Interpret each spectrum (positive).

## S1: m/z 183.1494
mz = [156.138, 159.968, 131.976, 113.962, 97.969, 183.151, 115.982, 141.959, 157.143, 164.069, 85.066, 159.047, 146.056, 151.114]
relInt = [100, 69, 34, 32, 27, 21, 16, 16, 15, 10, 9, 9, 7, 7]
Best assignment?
Likely formula C10H18N2O ([M+H]+, ion C10H19N2O+). Much of the strong signal is not assigned to this ion. tR 127 s.

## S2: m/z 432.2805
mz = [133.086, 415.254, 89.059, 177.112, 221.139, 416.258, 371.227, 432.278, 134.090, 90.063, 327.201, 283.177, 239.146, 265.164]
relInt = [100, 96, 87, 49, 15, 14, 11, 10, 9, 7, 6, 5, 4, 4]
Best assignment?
[M+NH4]+ of C18H38O10, probably Nonaethylene glycol, OCCOCCOCCOCCOCCOCCOCCOCCOCCO. Likely class: Organooxygen compounds. Confidence 0.86. tR 129 s.
Ranked candidates for C18H38O10 [M+NH4]+: Nonaethylene glycol, OCCOCCOCCOCCOCCOCCOCCOCCOCCO: 0.86; not listed: 0.14
Peak formulas, by exact mass: 432.278 precursor; 415.254 C18H39O10+; 371.227 C16H35O9+ from *OCCOCCOCCOCCOCCOCCOCCOCCO; 327.201 C14H31O8+ from *OCCOCCOCCOCCOCCOCCOCCO; 221.139 C10H21O5+ from *CCOCCOCCOCCOCCO; 177.112 C8H17O4+ from *CCOCCOCCOCCO; 133.086 C6H13O3+ from *CCOCCOCCO; 89.059 C4H9O2+ from *CCOCCO

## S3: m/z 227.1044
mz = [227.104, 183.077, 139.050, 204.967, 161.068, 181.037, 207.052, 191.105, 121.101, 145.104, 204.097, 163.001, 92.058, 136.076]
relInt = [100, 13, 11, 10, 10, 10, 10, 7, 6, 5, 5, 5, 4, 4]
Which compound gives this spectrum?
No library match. No formula scored well. Low-mass fragments fit 139.050 C6H7N2O2+, 136.076 C8H10NO+, 121.101 C9H13+. tR 126 s.

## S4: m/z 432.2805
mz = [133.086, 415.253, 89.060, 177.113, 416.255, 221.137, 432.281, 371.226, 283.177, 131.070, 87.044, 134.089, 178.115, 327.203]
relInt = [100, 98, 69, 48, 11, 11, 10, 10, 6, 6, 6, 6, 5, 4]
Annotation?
[M+NH4]+ of C18H38O10, probably Nonaethylene glycol, OCCOCCOCCOCCOCCOCCOCCOCCOCCO. Likely class: Organooxygen compounds. Confidence 0.86. tR 126 s.
Ranked candidates for C18H38O10 [M+NH4]+: Nonaethylene glycol, OCCOCCOCCOCCOCCOCCOCCOCCOCCO: 0.86; not listed: 0.14
Peak formulas, by exact mass: 432.281 precursor; 415.253 C18H39O10+; 371.226 C16H35O9+ from *OCCOCCOCCOCCOCCOCCOCCOCCO; 221.137 C10H21O5+ from *CCOCCOCCOCCOCCO; 177.113 C8H17O4+ from *CCOCCOCCOCCO; 133.086 C6H13O3+ from *CCOCCOCCO; 131.070 C6H11O3+; 89.060 C4H9O2+ from *CCOCCO; 87.044 C4H7O2+

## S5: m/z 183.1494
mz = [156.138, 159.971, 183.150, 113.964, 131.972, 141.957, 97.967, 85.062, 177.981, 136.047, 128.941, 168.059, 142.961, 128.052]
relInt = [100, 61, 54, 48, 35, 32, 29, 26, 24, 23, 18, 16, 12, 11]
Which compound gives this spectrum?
Likely formula C10H18N2O ([M+H]+, ion C10H19N2O+). Much of the strong signal is not assigned to this ion. tR 129 s.

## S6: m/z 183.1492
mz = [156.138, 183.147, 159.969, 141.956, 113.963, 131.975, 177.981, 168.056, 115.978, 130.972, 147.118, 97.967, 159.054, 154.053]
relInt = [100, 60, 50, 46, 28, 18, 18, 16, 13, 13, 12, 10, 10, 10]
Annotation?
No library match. No formula scored well. Precursor loses HCN to 156.138. Low-mass fragments fit 156.138 C9H18NO+. tR 128 s.

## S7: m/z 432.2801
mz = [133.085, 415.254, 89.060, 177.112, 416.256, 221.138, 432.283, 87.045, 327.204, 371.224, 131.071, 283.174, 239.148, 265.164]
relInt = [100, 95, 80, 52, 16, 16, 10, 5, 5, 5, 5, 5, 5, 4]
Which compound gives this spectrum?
[M+NH4]+ of C18H38O10, probably Nonaethylene glycol, OCCOCCOCCOCCOCCOCCOCCOCCOCCO. Likely class: Organooxygen compounds. Confidence 0.86. tR 128 s.
Ranked candidates for C18H38O10 [M+NH4]+: Nonaethylene glycol, OCCOCCOCCOCCOCCOCCOCCOCCOCCO: 0.86; not listed: 0.14
Peak formulas, by exact mass: 432.283 precursor; 415.254 C18H39O10+; 283.174 C12H27O7+ from *OCCOCCOCCOCCOCCOCCO; 221.138 C10H21O5+ from *CCOCCOCCOCCOCCO; 177.112 C8H17O4+ from *CCOCCOCCOCCO; 133.085 C6H13O3+ from *CCOCCOCCO; 131.071 C6H11O3+; 89.060 C4H9O2+ from *CCOCCO

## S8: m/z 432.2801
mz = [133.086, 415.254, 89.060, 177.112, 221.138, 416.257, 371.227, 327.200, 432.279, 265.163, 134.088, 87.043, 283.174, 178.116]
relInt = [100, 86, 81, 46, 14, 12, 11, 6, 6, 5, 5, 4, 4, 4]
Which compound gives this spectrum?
[M+NH4]+ of C18H38O10, probably Nonaethylene glycol, OCCOCCOCCOCCOCCOCCOCCOCCOCCO. Likely class: Organooxygen compounds. Confidence 0.86. tR 127 s.
Ranked candidates for C18H38O10 [M+NH4]+: Nonaethylene glycol, OCCOCCOCCOCCOCCOCCOCCOCCOCCO: 0.86; not listed: 0.14
Peak formulas, by exact mass: 432.279 precursor; 415.254 C18H39O10+; 371.227 C16H35O9+ from *OCCOCCOCCOCCOCCOCCOCCOCCO; 327.200 C14H31O8+ from *OCCOCCOCCOCCOCCOCCOCCO; 221.138 C10H21O5+ from *CCOCCOCCOCCOCCO; 177.112 C8H17O4+ from *CCOCCOCCOCCO; 133.086 C6H13O3+ from *CCOCCOCCO; 89.060 C4H9O2+ from *CCOCCO

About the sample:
Sample origin: Homo sapiens
Instrument: maXis
Method: maXis QTOF LC-MS
Dataset: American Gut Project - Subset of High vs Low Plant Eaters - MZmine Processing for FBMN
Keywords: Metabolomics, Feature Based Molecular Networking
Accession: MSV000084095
